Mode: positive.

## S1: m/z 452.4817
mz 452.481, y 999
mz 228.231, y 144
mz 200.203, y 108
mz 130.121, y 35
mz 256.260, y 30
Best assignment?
Composition C30H62NO+; not identified further. This scan alone may not settle the call. RT 12.3 min.

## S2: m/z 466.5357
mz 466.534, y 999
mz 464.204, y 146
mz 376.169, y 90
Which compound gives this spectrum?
Best ion formula, uncertain: C32H68N+. This scan alone may not settle the call. RT 12.0 min.

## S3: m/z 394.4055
mz 394.406, y 999, ann C26H52NO+ precursor
mz 130.159, y 191, ann C8H20N+
mz 134.098, y 97
mz 212.201, y 78, ann C13H26NO+
mz 226.218, y 58, ann C14H28NO+
mz 254.103, y 55
mz 142.121, y 52
mz 338.344, y 34
mz 151.153, y 32
Identity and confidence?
Composition C26H52NO+; not identified further. This scan alone may not settle the call. RT 11.5 min.
Structure candidates for C26H51NO [M+H]+, most likely first: N-octyloctadec-9-enamide, CCCCCCCCC=CCCCCCCCC(=O)NCCCCCCCC, p=0.27; N,N-dibutyloctadec-9-enamide, CCCCCCCCC=CCCCCCCCC(=O)N(CCCC)CCCC, p=0.12; N-butyldocos-13-enamide, CCCCCCCCC=CCCCCCCCCCCCC(=O)NCCCC, p=0.03; N,N-dibutyloctadec-2-enamide, CCCCCCCCCCCCCCCC=CC(=O)N(CCCC)CCCC, p=0.03; something else, p=0.55

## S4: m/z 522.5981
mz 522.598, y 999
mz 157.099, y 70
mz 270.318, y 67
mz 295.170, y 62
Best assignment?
Composition C36H76N+; not identified further. This scan alone may not settle the call. RT 11.7 min.

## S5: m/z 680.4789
mz 663.453, y 999, ann C42H64O4P+
mz 495.266, y 813, ann C30H40O4P+
mz 664.457, y 653, ann C42H65O4P+•
mz 439.201, y 418, ann C26H32O4P+
mz 496.270, y 300
mz 551.330, y 267, ann C34H48O4P+
mz 665.460, y 130
mz 552.334, y 97
mz 383.138, y 97, ann C22H24O4P+
mz 440.203, y 96
mz 607.390, y 70, ann C38H56O4P+
mz 608.394, y 70
mz 497.275, y 57
mz 307.106, y 56
Identity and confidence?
Likely Tris(2,4-di-tert-butylphenyl)phosphate, CC(C)(C)c1ccc(OP(=O)(Oc2ccc(C(C)(C)C)cc2C(C)(C)C)Oc2ccc(C(C)(C)C)cc2C(C)(C)C)c(C(C)(C)C)c1 (C42H63O4P, [M+NH4]+). Class: Organic phosphoric acids and derivatives. RT 11.2 min.
Structure candidates for C42H63O4P [M+NH4]+, most likely first: Tris(2,4-di-tert-butylphenyl)phosphate, CC(C)(C)c1ccc(OP(=O)(Oc2ccc(C(C)(C)C)cc2C(C)(C)C)Oc2ccc(C(C)(C)C)cc2C(C)(C)C)c(C(C)(C)C)c1, p=0.83; something else, p=0.17

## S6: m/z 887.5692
mz 887.568, y 999, ann C55H75N4O6+ precursor
mz 591.261, y 153, ann C35H35N4O5+
mz 609.270, y 138, ann C35H37N4O6+
mz 827.546, y 79, ann C53H71N4O4+
mz 575.266, y 76, ann C35H35N4O4+
mz 515.247, y 71, ann C33H31N4O2+
mz 475.213, y 68
mz 610.271, y 68
mz 549.248, y 67, ann C33H33N4O4+
mz 459.221, y 66, ann C23H31N4O6+
mz 607.287, y 66, ann C36H39N4O5+
mz 885.742, y 66
mz 592.266, y 60
mz 531.233, y 58, ann C30H33N3O6+•
Best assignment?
Best ion formula, uncertain: C55H75N4O6+. Class: Tetrapyrroles and derivatives. RT 11.5 min.
Structure candidates for C55H74N4O6 [M+H]+, most likely first: Bacteriochlorophyll B, CC=C1c2cc3[nH]c4c(c3C)C(=O)C(C(=O)OC)c4c3nc(cc4[nH]c(cc(n2)C1C)c(C(C)=O)c4C)C(C)C3CCC(=O)OCC=C(C)CCCC(C)CCCC(C)CCCC(C)C, p=0.13; C=Cc1c(C)c2cc3nc(c4c5[nH]c(cc6nc(cc1[nH]2)C(=CO)C6CC)c(C)c5C(=O)C4C(=O)OC)C(CCC(=O)OCC=C(C)CCCC(C)CCCC(C)CCCC(C)C)C3C, p=0.07; C=Cc1c(=CO)c2cc3nc(c4c5nc(cc6[nH]c(cc1[nH]2)c(C)c6CC)=C(C)C5=C(O)C4C(=O)OC)C(CCC(=O)OCC=C(C)CCCC(C)CCCC(C)CCCC(C)C)C3C, p=0.06; CCC1=C(C)c2cc3[nH]c(cc4nc(c5c6[nH]c(cc1n2)c(C)c6C(=O)C5C(=O)OC)C(CCC(=O)OCC=C(C)CCCC(C)CCCC(C)CCCC(C)C)C4C)c(C)c3C(C)=O, p=0.05; C=Cc1c(C)c2cc3nc(c4c5[nH]c(cc6nc(cc1[nH]2)C(C)(CC)C6=O)c(C)c5C(=O)C4C(=O)OC)C(CCC(=O)OCC=C(C)CCCC(C)CCCC(C)CCCC(C)C)C3C, p=0.05; something else, p=0.64

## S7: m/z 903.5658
mz 903.566, y 999, ann C55H75N4O7+ precursor
mz 661.303, y 660, ann C39H41N4O6+
mz 575.268, y 395, ann C35H35N4O4+
mz 515.245, y 263
mz 662.303, y 260, ann C40H42N2O7+•
mz 576.265, y 162, ann C36H36N2O5+•
mz 547.274, y 132, ann C34H35N4O3+
mz 663.309, y 116
mz 520.248, y 107, ann C34H34NO4+
mz 473.232, y 103
mz 487.245, y 91
mz 871.543, y 87
mz 459.215, y 86
mz 519.239, y 76
Best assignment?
Best ion formula, uncertain: C55H75N4O7+. This scan alone may not settle the call. RT 11.5 min.

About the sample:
Species: Cyanobacteria
Acquired on: maXis
Project: Cyanobacteria Plate 32 33 34
Accession: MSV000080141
